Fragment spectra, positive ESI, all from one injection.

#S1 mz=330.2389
Abundant (>50%) at m/z 149.059 [C9H9O2+ (loss of C7H23N3O2)].
Less abundant (10-50%) at m/z 185.164 [C10H21N2O+ (loss of C6H11NO3)]; 229.156 [C14H19N3+•]; 86.096 [C5H12N+]; 105.033 [C7H5O+]; 183.115; 72.081 [C4H10N+].
Low abundance (<10%) at m/z 143.119; 231.167; 70.066.
C16H32N3O4+; most likely C16H31N3O4 as [M+H]+. No structure assigned. This scan alone may not settle the call. Estimated probability 0.90. Retention time: 3.1 min.

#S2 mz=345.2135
Abundant (>50%) at m/z 147.043 [C9H7O2+ (loss of C6H22N4O3)].
Less abundant (10-50%) at m/z 105.033 [C7H5O+]; 163.075 [C10H11O2+ (loss of C5H18N4O3)].
Low abundance (<10%) at m/z 201.124 [C9H17N2O3+ (loss of C6H12N2O2)]; 141.102 [C7H13N2O+]; 86.098; 119.048 [C8H7O+]; 148.045; 291.080; 186.124.
C15H29N4O5+; most likely C15H28N4O5 as [M+H]+. No structure assigned. This scan alone may not settle the call. Estimated probability 0.84. Retention time: 2.5 min.
Chance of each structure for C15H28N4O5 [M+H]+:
- Asn-Val-Leu, CC(C)CC(NC(=O)C(NC(=O)C(N)CC(N)=O)C(C)C)C(=O)O: 0.15
- Asn-Val-Ile, CCC(C)C(NC(=O)C(NC(=O)C(N)CC(N)=O)C(C)C)C(=O)O: 0.04
- something else: 0.81

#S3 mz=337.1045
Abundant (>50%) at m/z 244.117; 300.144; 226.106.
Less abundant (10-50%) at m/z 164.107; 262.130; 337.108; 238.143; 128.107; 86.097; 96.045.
Small ions: 164.107 C10H14NO+, 86.097 C5H12N+. Possible markers: 86.097 (leucine or isoleucine immonium). No confident formula. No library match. Retention time: 2.8 min.

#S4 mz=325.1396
Abundant (>50%) at m/z 191.082 [C10H11N2O2+ (loss of C5H10O4)].
Less abundant (10-50%) at m/z 120.079; 192.083; 175.087.
Low abundance (<10%) at m/z 147.045; 130.103; 173.070; 147.092 [C9H11N2+ (loss of C6H10O6)]; 121.085 [C5H13O3+]; 307.126.
Ion formula probably C15H21N2O6+. This spectrum alone may not be enough to confirm it. Estimated probability 0.61. Retention time: 3.3 min.
Chance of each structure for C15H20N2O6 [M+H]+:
- Quinoxalinedione + 2Methyl +, Cc1cc2[nH]c(=O)c(=O)n(CC(O)C(O)C(O)CO)c2cc1C: 0.40
- something else: 0.60

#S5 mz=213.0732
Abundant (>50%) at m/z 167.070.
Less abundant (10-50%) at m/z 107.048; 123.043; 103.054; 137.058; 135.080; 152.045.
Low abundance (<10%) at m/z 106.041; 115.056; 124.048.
Small ions: 103.054 C8H7+. No confident formula. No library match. Retention time: 3.5 min.

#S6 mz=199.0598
Abundant (>50%) at m/z 140.046 [C7H8O3+•]; 125.023 [C6H5O3+ (loss of C3H6O2)].
Less abundant (10-50%) at m/z 105.044; 95.049 [C6H7O+ (loss of C3H4O4)].
Low abundance (<10%) at m/z 141.048; 111.047; 97.028 [C5H5O2+ (loss of C4H6O3)]; 181.048; 123.042; 121.031.
Tentatively Syringic acid, COc1cc(C(=O)O)cc(OC)c1O (C9H10O5, [M+H]+). Likely class: Benzene and substituted derivatives. Estimated probability 0.62. Retention time: 2.7 min.
Chance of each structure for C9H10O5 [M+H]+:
- Syringic acid, COc1cc(C(=O)O)cc(OC)c1O: 0.62
- something else: 0.38

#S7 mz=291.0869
Abundant (>50%) at m/z 139.039 [C7H7O3+ (loss of C8H8O3)]; 123.044 [C7H7O2+ (loss of C8H8O4)]; 200.128.
Less abundant (10-50%) at m/z 147.043 [C9H7O2+ (loss of C6H8O4)]; 256.156; 182.117; 161.059 [C10H9O2+ (loss of C5H6O4)]; 207.065 [C11H11O4+ (loss of C4H4O2)]; 131.057; 140.042.
Tentatively epicatechin, Oc1cc(O)c2c(c1)OC(c1ccc(O)c(O)c1)C(O)C2 (C15H14O6, [M+H]+). Estimated probability 0.56. Retention time: 3.0 min.
Chance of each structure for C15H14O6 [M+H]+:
- epicatechin, Oc1cc(O)c2c(c1)OC(c1ccc(O)c(O)c1)C(O)C2: 0.56
- 3`,4,4`,5,7-Pentahydroxyflavan, Oc1cc(O)c2c(c1)OC(c1ccc(O)c(O)c1)CC2O: 0.04
- something else: 0.40

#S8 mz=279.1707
Abundant (>50%) at m/z 120.081 [C8H10N+ (loss of C7H13NO3)]; 86.097 [C5H12N+ (loss of C10H11NO3)].
Less abundant (10-50%) at m/z 166.086 [C9H12NO2+ (loss of C6H11NO)]; 121.083; 221.038.
Low abundance (<10%) at m/z 84.045 [C4H6NO+ (loss of C11H17NO2)]; 131.050 [C9H7O+ (loss of C6H16N2O2)]; 98.977; 203.022; 203.137.
[M+H]+ of C15H22N2O3; a weak lead is H-Phe-Leu-OH, CC(C)CC(NC(=O)C(N)Cc1ccccc1)C(=O)O or something close to it. Likely class: Carboxylic acids and derivatives. Estimated probability 0.53. Retention time: 3.3 min.

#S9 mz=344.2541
Abundant (>50%) at m/z 86.097 [C5H12N+].
Less abundant (10-50%) at m/z 199.180 [C11H23N2O+ (loss of C6H11NO3)]; 183.112 [C9H15N2O2+ (loss of C8H19NO2)]; 229.154 [C11H21N2O3+ (loss of C6H13NO)]; 105.035; 342.132; 231.170 [C11H23N2O3+ (loss of C6H11NO)]; 163.073 [C8H9N3O+•].
Low abundance (<10%) at m/z 87.100; 70.066.
C17H34N3O4+; most likely C17H33N3O4 as [M+H]+. No structure assigned. Estimated probability 0.95. Retention time: 3.7 min.
Chance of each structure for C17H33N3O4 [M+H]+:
- Leu-Leu-Val, CC(C)CC(N)C(=O)NC(CC(C)C)C(=O)NC(C(=O)O)C(C)C: 0.08
- Ile-Leu-Val, CCC(C)C(N)C(=O)NC(CC(C)C)C(=O)NC(C(=O)O)C(C)C: 0.04
- something else: 0.88

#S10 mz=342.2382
Abundant (>50%) at m/z 86.096 [C5H12N+]; 116.071 [C5H10NO2+]; 199.181 [C11H23N2O+ (loss of C6H9NO3)].
Less abundant (10-50%) at m/z 229.156 [C14H19N3+•]; 227.176 [C12H23N2O2+ (loss of C5H9NO2)]; 132.045 [C8H6NO+]; 105.034 [C7H5O+].
Low abundance (<10%) at m/z 163.074; 200.187; 144.101 [C7H14NO2+ (loss of C10H18N2O2)].
[M+H]+ of C17H31N3O4; a weak lead is Ile-Ile-Pro, CCC(C)C(N)C(=O)NC(C(=O)N1CCCC1C(=O)O)C(C)CC or something close to it. Likely class: Carboxylic acids and derivatives. Estimated probability 0.52. Retention time: 3.2 min.
Chance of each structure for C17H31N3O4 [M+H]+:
- Ile-Ile-Pro, CCC(C)C(N)C(=O)NC(C(=O)N1CCCC1C(=O)O)C(C)CC: 0.25
- Ile-Leu-Pro, CCC(C)C(N)C(=O)NC(CC(C)C)C(=O)N1CCCC1C(=O)O: 0.08
- Leu-Ile-Pro, CCC(C)C(NC(=O)C(N)CC(C)C)C(=O)N1CCCC1C(=O)O: 0.05
- Leu-Leu-Pro, CC(C)CC(N)C(=O)NC(CC(C)C)C(=O)N1CCCC1C(=O)O: 0.05
- something else: 0.57

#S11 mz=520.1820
Abundant (>50%) at m/z 520.180 [precursor]; 368.135 [C17H22NO8+ (loss of C8H8O3)]; 191.071 [C11H11O3+]; 230.102 [C10H16NO5+].
Less abundant (10-50%) at m/z 350.123 [C17H20NO7+ (loss of C8H10O4)]; 502.170 [C25H28NO10+ (loss of H2O)]; 343.117 [C19H19O6+ (loss of C6H11NO5)]; 123.043 [C7H7O2+]; 163.076 [C10H11O2+]; 369.141 [C17H23NO8+•].
C25H30NO11+; most likely C25H29NO11 as [M+H]+. No structure assigned. Estimated probability 0.88. Retention time: 3.1 min.

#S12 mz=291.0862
Abundant (>50%) at m/z 139.039 [C7H7O3+ (loss of C8H8O3)]; 123.044 [C7H7O2+ (loss of C8H8O4)].
Less abundant (10-50%) at m/z 200.128; 147.044 [C9H7O2+ (loss of C6H8O4)]; 182.119; 256.154; 161.059 [C10H9O2+ (loss of C5H6O4)]; 207.066.
Low abundance (<10%) at m/z 179.070 [C10H11O3+ (loss of C5H4O3)]; 131.056.
Tentatively epicatechin, Oc1cc(O)c2c(c1)OC(c1ccc(O)c(O)c1)C(O)C2 (C15H14O6, [M+H]+). Likely class: Flavonoids. Estimated probability 0.56. Retention time: 3.1 min.
Chance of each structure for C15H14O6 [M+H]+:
- epicatechin, Oc1cc(O)c2c(c1)OC(c1ccc(O)c(O)c1)C(O)C2: 0.56
- 3`,4,4`,5,7-Pentahydroxyflavan, Oc1cc(O)c2c(c1)OC(c1ccc(O)c(O)c1)CC2O: 0.09
- something else: 0.35

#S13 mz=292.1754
Abundant (>50%) at m/z 139.039 [C7H7O3+ (loss of C6H19NO3)]; 200.128 [C10H18NO3+ (loss of C3H8O3)]; 147.044 [C9H7O2+ (loss of C4H19NO4)]; 123.044 [C7H7O2+ (loss of C6H19NO4)].
Less abundant (10-50%) at m/z 256.155 [C13H22NO4+ (loss of 2 H2O)]; 182.117 [C10H16NO2+ (loss of C3H10O4)]; 207.067; 161.056; 119.048 [C8H7O+ (loss of C5H19NO5)]; 124.050.
C13H26NO6+; most likely C13H25NO6 as [M+H]+. No structure assigned. Estimated probability 0.76. Retention time: 3.0 min.

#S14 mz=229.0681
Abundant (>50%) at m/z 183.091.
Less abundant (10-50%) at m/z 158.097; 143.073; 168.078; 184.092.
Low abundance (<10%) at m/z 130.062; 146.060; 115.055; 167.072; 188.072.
No confident formula. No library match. Retention time: 2.8 min.

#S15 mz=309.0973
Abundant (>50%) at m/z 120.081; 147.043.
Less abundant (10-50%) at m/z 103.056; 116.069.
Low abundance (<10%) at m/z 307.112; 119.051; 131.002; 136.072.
Precursor loses C6H10O5 to 147.043. Small ions: 120.081 C8H10N+. Possible markers: 120.081 (phenylalanine immonium). No confident formula. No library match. Retention time: 3.3 min.

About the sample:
Source given for the study: food metagenome
Instrument: maXis
Beverage category: red wine
Method: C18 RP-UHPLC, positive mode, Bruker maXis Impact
Extract: ethanol extraction
Material: red wine
Title: GFOP beverage
